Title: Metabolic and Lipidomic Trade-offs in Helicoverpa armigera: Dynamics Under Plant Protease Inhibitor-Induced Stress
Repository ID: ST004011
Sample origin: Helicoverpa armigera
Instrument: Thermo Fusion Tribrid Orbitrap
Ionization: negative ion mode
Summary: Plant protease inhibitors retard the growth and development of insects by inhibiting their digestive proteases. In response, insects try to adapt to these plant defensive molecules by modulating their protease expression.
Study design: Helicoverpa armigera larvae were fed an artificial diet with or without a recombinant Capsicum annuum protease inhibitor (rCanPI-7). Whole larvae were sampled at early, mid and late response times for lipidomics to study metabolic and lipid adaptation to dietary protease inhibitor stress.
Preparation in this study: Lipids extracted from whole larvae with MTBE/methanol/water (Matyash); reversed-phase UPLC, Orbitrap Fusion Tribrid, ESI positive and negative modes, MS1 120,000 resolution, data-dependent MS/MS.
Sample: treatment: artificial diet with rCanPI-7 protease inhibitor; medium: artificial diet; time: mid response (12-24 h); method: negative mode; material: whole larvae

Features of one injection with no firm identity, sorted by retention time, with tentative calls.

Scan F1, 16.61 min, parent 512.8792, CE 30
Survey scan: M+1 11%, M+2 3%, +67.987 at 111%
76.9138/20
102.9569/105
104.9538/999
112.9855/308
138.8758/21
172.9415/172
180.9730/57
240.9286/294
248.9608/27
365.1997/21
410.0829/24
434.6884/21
Reads as inorganic or metal-containing ion.

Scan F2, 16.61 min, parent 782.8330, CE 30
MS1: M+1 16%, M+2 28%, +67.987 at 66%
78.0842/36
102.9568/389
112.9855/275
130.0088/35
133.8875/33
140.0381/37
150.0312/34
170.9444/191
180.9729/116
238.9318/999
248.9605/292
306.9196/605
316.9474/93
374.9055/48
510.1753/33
Probably not a sample metabolite as such: salt cluster ion, C11H11O22ClNa11-.

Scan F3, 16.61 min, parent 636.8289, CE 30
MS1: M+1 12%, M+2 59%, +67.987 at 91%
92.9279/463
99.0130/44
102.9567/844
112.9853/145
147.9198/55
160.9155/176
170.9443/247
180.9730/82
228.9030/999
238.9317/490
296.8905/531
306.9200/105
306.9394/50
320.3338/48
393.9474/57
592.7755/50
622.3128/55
Reads as inorganic or metal-containing ion.

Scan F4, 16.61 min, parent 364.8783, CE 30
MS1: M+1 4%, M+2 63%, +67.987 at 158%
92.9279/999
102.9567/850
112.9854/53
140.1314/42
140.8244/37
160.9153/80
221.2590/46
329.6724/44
Reads as inorganic or metal-containing ion.

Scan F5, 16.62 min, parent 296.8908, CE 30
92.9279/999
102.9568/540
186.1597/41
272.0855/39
Reads as inorganic or metal-containing ion. The spectrum may be mixed.

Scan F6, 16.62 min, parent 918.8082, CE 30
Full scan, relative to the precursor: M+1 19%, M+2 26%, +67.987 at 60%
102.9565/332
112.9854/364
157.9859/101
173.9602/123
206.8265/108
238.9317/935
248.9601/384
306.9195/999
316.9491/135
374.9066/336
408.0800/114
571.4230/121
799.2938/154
Probably not a sample metabolite as such: salt cluster ion, C13H13O26ClNa13-.

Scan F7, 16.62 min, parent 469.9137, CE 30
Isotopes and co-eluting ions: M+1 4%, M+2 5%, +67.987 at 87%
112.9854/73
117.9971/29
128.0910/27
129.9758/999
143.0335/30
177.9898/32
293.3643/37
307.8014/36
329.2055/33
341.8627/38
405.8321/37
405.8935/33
Probably not a sample metabolite as such: salt cluster ion, C6H6NO15Na6-.

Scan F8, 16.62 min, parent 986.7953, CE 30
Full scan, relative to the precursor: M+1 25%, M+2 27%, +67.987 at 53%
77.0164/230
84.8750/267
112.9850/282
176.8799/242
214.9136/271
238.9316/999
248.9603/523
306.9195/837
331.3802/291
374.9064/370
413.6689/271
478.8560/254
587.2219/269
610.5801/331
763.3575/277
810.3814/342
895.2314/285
Probably not a sample metabolite as such: salt cluster ion, C14H14O28ClNa14-. A better scan would help confirm this.
